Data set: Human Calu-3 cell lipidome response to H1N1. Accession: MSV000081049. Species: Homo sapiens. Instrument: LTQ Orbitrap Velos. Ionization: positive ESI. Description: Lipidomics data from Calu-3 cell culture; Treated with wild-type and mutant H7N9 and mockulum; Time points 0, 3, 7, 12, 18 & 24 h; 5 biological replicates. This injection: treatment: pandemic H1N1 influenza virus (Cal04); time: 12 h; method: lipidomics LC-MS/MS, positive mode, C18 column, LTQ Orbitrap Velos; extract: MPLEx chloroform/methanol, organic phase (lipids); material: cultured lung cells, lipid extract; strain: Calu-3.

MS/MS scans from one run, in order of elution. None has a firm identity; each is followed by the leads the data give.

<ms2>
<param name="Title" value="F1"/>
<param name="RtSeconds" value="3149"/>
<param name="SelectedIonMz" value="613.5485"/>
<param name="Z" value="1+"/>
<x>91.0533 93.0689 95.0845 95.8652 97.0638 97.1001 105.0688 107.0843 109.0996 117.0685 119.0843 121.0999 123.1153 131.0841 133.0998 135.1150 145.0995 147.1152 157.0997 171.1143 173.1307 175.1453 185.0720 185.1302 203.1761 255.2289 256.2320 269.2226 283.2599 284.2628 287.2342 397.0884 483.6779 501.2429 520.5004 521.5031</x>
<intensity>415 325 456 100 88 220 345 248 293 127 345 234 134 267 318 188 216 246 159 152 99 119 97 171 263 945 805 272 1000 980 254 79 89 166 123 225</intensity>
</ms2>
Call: By mass alone: 173.1307 C13H17+, 157.0997 C12H13+, 147.1152 C11H15+, 145.0995 C11H13+, 135.1150 C10H15+, 133.0998 C10H13+, 131.0841 C10H11+, 123.1153 C9H15+, 121.0999 C9H13+, 119.0843 C9H11+, 117.0685 C9H9+, 109.0996 C8H13+, 107.0843 C8H11+, 105.0688 C8H9+, 97.1001 C7H13+, 97.0638 C6H9O+, 95.0845 C7H11+, 93.0689 C7H9+, 91.0533 C7H7+. Possible markers: 91.0533 (benzyl or tropylium).

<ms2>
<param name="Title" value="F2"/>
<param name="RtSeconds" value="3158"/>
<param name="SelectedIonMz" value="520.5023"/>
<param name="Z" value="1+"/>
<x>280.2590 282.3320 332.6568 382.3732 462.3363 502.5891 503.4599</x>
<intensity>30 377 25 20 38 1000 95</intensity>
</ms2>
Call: Ion formula C34H66NO2+; adduct and structure open. This scan alone may not settle the call. Much of the strong signal is not assigned to this ion.

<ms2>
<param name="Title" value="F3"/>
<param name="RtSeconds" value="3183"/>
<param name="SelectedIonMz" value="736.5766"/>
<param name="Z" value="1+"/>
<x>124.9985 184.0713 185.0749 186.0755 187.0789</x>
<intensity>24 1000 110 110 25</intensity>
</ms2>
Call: A weak lead: PC O-32:0;O, C40H82NO8P, [M+H]+. Estimated probability 0.83.
Peaks: 184.0713 C5H15NO4P+

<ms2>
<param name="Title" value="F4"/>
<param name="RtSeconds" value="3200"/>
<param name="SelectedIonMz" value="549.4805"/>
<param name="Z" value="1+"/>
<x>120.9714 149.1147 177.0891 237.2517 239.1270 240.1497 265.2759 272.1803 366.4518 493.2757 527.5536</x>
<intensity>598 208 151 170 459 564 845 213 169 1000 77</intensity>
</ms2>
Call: Ion formula C35H65O4+; adduct and structure open. This scan alone may not settle the call.

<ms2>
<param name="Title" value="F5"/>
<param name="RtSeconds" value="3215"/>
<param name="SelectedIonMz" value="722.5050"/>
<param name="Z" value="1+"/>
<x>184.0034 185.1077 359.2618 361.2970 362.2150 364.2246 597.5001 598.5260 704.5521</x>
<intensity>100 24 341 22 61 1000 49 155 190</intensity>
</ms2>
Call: Best ion formula, uncertain: C41H73NO7P+.

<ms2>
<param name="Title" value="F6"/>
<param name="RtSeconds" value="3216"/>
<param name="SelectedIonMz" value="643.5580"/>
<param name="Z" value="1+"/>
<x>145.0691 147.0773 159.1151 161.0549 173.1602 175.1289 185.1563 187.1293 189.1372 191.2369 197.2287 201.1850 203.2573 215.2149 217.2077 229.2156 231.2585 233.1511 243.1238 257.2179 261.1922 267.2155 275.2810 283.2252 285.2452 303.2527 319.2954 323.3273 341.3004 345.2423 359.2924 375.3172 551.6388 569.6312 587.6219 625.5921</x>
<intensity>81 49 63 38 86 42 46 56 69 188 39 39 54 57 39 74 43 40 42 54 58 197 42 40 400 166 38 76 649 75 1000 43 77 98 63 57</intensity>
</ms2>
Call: Best ion formula, uncertain: C42H75O4+. This scan alone may not settle the call.

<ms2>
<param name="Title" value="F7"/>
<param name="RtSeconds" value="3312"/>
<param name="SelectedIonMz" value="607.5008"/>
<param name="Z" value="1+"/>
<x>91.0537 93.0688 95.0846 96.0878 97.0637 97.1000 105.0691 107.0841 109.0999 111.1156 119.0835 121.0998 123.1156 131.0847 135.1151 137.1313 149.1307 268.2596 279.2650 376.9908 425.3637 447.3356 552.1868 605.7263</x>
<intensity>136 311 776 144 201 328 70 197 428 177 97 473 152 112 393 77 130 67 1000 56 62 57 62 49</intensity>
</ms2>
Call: Best ion formula, uncertain: C41H67O3+.
Peaks: 279.2650 C19H35O+; 149.1307 C11H17+; 137.1313 C10H17+; 135.1151 C10H15+; 131.0847 C10H11+; 123.1156 C9H15+; 121.0998 C9H13+; 119.0835 C9H11+; 111.1156 C8H15+; 109.0999 C8H13+; 107.0841 C8H11+; 105.0691 C8H9+; 97.1000 C7H13+; 97.0637 C6H9O+; 95.0846 C7H11+; 93.0688 C7H9+; 91.0537 C7H7+

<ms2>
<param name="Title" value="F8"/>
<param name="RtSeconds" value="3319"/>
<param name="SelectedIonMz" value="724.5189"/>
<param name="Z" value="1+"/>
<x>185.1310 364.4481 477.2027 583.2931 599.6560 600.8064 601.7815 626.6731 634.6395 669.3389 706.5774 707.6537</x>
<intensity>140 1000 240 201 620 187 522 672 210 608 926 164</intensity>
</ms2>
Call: Ion formula C41H75NO7P+; adduct and structure open. This scan alone may not settle the call.

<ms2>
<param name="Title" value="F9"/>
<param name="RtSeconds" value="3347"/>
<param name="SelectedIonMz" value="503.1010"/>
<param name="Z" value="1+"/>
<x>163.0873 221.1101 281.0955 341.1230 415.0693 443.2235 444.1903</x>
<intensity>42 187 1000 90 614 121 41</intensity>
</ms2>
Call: Likely siloxane background ion. This scan alone may not settle the call. Estimated probability 0.93.

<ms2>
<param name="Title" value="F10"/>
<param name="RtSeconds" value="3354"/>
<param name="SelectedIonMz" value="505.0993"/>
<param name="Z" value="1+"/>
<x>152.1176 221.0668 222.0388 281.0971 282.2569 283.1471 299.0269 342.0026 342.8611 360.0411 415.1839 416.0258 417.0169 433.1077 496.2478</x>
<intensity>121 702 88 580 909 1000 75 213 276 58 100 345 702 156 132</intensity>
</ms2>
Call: Likely siloxane background ion. This scan alone may not settle the call. Estimated probability 0.90.

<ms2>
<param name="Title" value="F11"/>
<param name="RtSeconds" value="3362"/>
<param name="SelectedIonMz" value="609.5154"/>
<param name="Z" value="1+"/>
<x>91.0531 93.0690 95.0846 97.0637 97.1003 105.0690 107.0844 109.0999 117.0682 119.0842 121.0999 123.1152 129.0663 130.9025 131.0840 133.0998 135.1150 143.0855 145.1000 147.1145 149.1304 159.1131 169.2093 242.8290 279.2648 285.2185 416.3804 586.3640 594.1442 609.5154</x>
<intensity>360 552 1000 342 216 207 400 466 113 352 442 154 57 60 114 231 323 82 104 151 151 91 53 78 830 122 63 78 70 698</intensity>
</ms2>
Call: By mass alone: 149.1304 C11H17+, 145.1000 C11H13+, 135.1150 C10H15+, 133.0998 C10H13+, 131.0840 C10H11+, 123.1152 C9H15+, 121.0999 C9H13+, 119.0842 C9H11+, 117.0682 C9H9+, 109.0999 C8H13+, 107.0844 C8H11+, 105.0690 C8H9+, 97.1003 C7H13+, 97.0637 C6H9O+, 95.0846 C7H11+, 93.0690 C7H9+, 91.0531 C7H7+. Possible markers: 91.0531 (benzyl or tropylium). Ranked ion formulas (unconfirmed): C36H69N2O5+ 0.34.

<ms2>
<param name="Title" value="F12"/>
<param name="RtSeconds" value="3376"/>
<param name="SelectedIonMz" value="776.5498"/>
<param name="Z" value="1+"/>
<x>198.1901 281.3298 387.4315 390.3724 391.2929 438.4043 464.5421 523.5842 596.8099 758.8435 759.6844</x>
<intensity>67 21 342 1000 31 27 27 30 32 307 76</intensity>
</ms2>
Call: Ion formula C45H79NO7P+; adduct and structure open. This scan alone may not settle the call.

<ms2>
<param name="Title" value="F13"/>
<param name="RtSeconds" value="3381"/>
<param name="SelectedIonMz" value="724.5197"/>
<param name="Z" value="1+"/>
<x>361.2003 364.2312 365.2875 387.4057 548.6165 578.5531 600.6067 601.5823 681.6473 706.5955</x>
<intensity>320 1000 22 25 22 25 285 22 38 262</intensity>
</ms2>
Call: Ion formula C41H75NO7P+; adduct and structure open. This scan alone may not settle the call.

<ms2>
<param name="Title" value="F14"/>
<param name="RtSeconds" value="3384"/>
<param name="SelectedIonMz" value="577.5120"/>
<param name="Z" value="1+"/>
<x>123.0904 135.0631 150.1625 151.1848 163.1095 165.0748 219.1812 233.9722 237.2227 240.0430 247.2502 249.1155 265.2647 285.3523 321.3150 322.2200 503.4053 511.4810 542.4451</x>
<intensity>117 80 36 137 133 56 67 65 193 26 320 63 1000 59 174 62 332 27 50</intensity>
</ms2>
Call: Ion formula C37H69O4+; adduct and structure open. This scan alone may not settle the call.

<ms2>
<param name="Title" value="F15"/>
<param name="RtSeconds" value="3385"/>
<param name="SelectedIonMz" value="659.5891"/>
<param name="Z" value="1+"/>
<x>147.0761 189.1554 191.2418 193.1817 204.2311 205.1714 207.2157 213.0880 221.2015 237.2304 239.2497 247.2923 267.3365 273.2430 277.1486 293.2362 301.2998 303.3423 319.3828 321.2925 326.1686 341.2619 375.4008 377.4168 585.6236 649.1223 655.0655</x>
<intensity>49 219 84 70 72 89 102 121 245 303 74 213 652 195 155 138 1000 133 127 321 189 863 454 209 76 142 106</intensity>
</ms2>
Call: Ion formula C43H79O4+; adduct and structure open. This scan alone may not settle the call. Much of the strong signal is not assigned to this ion.

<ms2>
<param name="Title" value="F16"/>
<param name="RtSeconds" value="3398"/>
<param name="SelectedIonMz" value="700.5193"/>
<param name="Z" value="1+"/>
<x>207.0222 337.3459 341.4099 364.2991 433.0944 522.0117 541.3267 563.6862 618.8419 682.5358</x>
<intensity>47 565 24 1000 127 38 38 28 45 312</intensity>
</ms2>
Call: Ion formula C39H75NO7P+; adduct and structure open. This scan alone may not settle the call.
